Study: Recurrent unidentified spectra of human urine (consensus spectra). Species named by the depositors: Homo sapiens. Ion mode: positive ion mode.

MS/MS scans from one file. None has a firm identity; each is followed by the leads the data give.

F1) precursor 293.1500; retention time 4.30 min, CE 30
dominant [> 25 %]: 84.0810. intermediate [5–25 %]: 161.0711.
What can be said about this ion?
Likely formula C15H20N2O4 ([M+H]+, ion C15H21N2O4+).
Annotated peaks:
  m/z 161.0711 C9H9N2O+
  m/z 84.0810 C5H10N+

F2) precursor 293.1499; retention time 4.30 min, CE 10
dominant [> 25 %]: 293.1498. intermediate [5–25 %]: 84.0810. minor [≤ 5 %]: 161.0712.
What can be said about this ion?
Likely formula C15H20N2O4 ([M+H]+, ion C15H21N2O4+).
Annotated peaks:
  m/z 293.1498 precursor
  m/z 161.0712 C9H9N2O+
  m/z 84.0810 C5H10N+

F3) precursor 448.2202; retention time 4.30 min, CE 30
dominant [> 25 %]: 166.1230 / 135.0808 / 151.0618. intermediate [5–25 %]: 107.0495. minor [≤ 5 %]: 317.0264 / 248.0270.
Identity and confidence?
By mass alone: 166.1230 C10H16NO+, 151.0618 C6H7N4O+, 135.0808 C9H11O+, 107.0495 C7H7O+. No formula scored well. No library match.
